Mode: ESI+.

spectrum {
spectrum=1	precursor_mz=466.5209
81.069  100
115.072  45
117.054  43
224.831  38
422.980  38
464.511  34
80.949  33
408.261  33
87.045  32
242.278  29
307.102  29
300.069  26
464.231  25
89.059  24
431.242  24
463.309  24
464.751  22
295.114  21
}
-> Low-mass fragments fit 117.054 C5H9O3+, 89.059 C4H9O2+, 87.045 C4H7O2+, 81.069 C6H9+. Possible markers: 89.059 (polyethylene glycol unit). It comes off at 10.3 min.

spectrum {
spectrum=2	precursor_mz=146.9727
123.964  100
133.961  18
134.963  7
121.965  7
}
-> Reads as inorganic or metal-containing ion. Estimated probability 0.80. It comes off at 10.2 min.

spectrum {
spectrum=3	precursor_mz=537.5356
282.279  100 [C18H36NO+]
537.533  48 [precursor]
283.282  24
299.306  21 [C18H39N2O+]
281.295  10 [C18H37N2+]
}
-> [M+H]+ of C34H68N2O2; a weak lead is N-[2-(hexadecanoylamino)ethyl]hexadecanamide, CCCCCCCCCCCCCCCC(=O)NCCNC(=O)CCCCCCCCCCCCCCC or something close to it. Estimated probability 0.68. It comes off at 10.4 min.
Possible structures for C34H68N2O2 [M+H]+ (probability): 0.68 N-[2-(hexadecanoylamino)ethyl]hexadecanamide, CCCCCCCCCCCCCCCC(=O)NCCNC(=O)CCCCCCCCCCCCCCC; 0.32 other

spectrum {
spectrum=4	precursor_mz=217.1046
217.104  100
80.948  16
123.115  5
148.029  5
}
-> Reads as inorganic or metal-containing ion. This scan alone may not settle the call. Estimated probability 0.78. It comes off at 10.5 min.

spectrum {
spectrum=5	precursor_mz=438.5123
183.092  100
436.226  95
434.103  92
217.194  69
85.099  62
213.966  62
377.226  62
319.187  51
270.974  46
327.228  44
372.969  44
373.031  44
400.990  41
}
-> Reads as inorganic or metal-containing ion. This scan alone may not settle the call. Estimated probability 0.55. It comes off at 10.2 min.

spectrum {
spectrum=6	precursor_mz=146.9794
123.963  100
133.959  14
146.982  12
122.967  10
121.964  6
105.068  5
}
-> Reads as inorganic or metal-containing ion. Estimated probability 0.80. It comes off at 10.4 min.

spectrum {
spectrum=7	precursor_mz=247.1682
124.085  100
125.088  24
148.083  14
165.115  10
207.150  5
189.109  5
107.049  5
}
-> Best ion formula, uncertain: C12H19N6+. This scan alone may not settle the call. Much of the strong signal is not assigned to this ion. It comes off at 9.7 min.

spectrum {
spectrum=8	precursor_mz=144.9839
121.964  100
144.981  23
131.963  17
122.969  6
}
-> Best ion formula, uncertain: C5H2N2NaS+. This scan alone may not settle the call. Much of the strong signal is not assigned to this ion. It comes off at 9.7 min.

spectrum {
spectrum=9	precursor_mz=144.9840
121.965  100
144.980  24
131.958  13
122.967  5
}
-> Best ion formula, uncertain: C5H2N2NaS+. This scan alone may not settle the call. Much of the strong signal is not assigned to this ion. It comes off at 10.2 min.

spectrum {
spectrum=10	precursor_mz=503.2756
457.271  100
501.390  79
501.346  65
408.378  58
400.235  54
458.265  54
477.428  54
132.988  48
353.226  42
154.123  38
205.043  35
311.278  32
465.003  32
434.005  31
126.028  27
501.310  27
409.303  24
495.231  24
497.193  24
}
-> Losses from the precursor: CH2O2 to 457.271. Low-mass fragments fit 154.123 C9H16NO+. It comes off at 10.0 min.

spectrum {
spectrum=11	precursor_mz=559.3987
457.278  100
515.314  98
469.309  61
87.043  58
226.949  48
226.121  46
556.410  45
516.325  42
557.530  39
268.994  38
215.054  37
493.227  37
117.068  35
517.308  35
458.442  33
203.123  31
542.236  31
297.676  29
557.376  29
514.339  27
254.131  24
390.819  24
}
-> Losses from the precursor: C2H7N to 514.339. Low-mass fragments fit 87.043 C4H7O2+. It comes off at 10.1 min.

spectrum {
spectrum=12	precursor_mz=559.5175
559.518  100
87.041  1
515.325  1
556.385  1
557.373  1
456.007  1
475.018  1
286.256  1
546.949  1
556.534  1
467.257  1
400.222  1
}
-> Best ion formula, uncertain: C34H68N2NaO2+. Another ion of the same compound would help confirm this. It comes off at 10.4 min.

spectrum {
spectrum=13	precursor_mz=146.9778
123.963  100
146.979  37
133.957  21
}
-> Reads as inorganic or metal-containing ion. Estimated probability 0.80. It comes off at 10.5 min.

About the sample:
Acquired on: maXis
Study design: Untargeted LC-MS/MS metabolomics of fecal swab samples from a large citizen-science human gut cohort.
This injection: run type: blank
Dataset: AmericanGut3K dataset
Repository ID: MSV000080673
